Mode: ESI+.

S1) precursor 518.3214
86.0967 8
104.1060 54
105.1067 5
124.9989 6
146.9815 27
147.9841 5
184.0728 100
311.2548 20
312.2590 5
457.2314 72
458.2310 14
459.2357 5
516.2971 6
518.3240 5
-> Ion C26H49NO7P+, likely [M+H]+ of C26H48NO7P; structure open. Class: Glycerophospholipids. Elutes at 373 s.
Peak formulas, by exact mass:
86.0967 C5H12N+
104.1060 C5H14NO+
124.9989 C2H6O4P+
184.0728 C5H15NO4P+
311.2548 C19H35O3+
518.3240 precursor

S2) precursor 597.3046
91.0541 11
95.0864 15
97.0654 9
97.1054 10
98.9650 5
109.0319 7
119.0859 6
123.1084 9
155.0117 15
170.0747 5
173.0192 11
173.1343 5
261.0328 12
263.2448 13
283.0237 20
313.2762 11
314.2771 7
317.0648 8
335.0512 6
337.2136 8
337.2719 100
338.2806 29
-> A weak lead: LPI 18:2, C27H49O12P, [M+H]+. Elutes at 379 s.
Peak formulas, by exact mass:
91.0541 C7H7+
95.0864 C7H11+
97.0654 C6H9O+
119.0859 C9H11+
173.0192 C3H10O6P+
317.0648 C16H13O7+
337.2136 C16H34O5P+
337.2719 C21H37O3+

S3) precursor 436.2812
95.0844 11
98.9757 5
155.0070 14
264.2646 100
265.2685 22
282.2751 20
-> Tentative composition C21H43NO6P+. A better scan would help confirm this. Elutes at 379 s.

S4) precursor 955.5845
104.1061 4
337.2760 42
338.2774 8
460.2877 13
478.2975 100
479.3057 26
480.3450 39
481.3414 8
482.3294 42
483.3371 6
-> Tentative composition C46H89N2O14P2+. Class: Glycerophospholipids. Elutes at 383 s.
Peak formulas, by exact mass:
104.1061 C5H14NO+

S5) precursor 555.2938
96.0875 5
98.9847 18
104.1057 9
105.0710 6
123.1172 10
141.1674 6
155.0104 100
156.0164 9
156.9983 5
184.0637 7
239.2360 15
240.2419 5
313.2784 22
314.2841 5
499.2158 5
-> Probably LPI 16:0, C25H49O12P, as [M+H-H2O]+. Elutes at 386 s.
Peak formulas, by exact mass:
98.9847 H4O4P+
123.1172 C9H15+
155.0104 C3H8O5P+
156.9983 C2H5O8+
239.2360 C16H31O+

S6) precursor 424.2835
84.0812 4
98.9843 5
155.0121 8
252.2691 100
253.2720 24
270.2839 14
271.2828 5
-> Probably LPE O-15:1, C20H42NO6P, as [M+H]+. A better scan would help confirm this. Elutes at 388 s.
Peak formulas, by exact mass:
84.0812 C5H10N+
98.9843 H4O4P+
252.2691 C17H34N+ (loss of C3H9O6P)

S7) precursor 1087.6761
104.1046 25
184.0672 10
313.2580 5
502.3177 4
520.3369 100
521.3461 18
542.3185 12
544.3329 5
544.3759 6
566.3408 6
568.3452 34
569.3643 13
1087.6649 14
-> Tentative composition C56H101N2O14P2+. A better scan would help confirm this. Some main peaks are unassigned, so the spectrum may be mixed. Elutes at 389 s.

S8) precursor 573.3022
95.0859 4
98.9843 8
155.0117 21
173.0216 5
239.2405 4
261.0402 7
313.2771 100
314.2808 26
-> Composition C25H50O12P+; not identified further. Some main peaks are unassigned, so the spectrum may be mixed. Elutes at 390 s.

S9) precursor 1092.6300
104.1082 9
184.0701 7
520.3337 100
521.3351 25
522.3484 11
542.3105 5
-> Tentative composition C56H97NNaO14P2+. This ion alone may not settle the call. Some main peaks are unassigned, so the spectrum may be mixed. Elutes at 390 s.

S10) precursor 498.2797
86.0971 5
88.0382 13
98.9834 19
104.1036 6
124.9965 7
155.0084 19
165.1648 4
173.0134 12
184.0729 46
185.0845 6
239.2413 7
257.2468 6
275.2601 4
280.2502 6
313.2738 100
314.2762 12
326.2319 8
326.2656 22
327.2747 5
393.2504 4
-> A weak lead: LPS 16:0, C22H44NO9P, [M+H]+. Elutes at 391 s.
Peak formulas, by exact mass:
86.0971 C5H12N+
88.0382 C3H6NO2+
98.9834 H4O4P+
184.0729 C5H15NO4P+
257.2468 C16H33O2+
313.2738 C19H37O3+ (loss of C3H8NO6P)
326.2319 C18H32NO4+ (loss of C4H13O5P)
326.2656 C19H36NO3+ (loss of C3H9O6P)

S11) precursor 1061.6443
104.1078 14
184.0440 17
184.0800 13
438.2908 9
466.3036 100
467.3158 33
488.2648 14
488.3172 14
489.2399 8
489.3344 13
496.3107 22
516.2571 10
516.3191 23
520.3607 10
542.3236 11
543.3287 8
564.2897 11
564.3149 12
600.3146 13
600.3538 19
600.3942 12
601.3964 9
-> Tentative composition C52H100N2NaO14P2+. A better scan would help confirm this. Elutes at 393 s.
Peak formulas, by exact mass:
104.1078 C5H14NO+
184.0800 C5H14NO6+

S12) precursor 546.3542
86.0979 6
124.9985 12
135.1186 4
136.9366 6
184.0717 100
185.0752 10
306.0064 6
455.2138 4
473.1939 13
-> Ion C28H53NO7P+, likely [M+H]+ of C28H52NO7P; structure open. Class: Glycerophospholipids. A better scan would help confirm this. Elutes at 397 s.
Peak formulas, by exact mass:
124.9985 C2H6O4P+
184.0717 C5H15NO4P+

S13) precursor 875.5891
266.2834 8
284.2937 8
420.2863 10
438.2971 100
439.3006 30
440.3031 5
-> Tentative composition C42H89N2O12P2+. This ion alone may not settle the call. Elutes at 406 s.
Peak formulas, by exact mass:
266.2834 C18H36N+
284.2937 C18H38NO+

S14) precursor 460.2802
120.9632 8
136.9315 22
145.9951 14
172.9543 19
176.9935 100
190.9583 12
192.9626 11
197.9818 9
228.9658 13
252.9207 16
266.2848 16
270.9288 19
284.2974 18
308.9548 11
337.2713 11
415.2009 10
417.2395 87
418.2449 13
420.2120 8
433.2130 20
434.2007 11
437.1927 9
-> Tentative composition C21H44NNaO6P+. Elutes at 407 s.

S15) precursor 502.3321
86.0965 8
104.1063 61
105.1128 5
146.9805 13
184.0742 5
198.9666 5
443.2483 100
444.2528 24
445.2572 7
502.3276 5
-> Small ions: 104.1063 C5H14NO+, 86.0965 C5H12N+. Possible markers: 104.1063 (choline). Formula: undetermined. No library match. Elutes at 413 s.

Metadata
Organism: Mus musculus
MS platform: maXis
Preparation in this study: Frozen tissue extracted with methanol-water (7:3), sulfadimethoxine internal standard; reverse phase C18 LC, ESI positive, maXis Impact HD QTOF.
This injection: background: antibiotic treated (ampicillin, vancomycin, neomycin, metronidazole); method: C18 reverse phase, ESI positive, maXis Impact HD; health: healthy; material: stomach; treatment: vehicle gavage; extract: methanol-water (7:3)
Title: Antibiotic Mice All Tissue
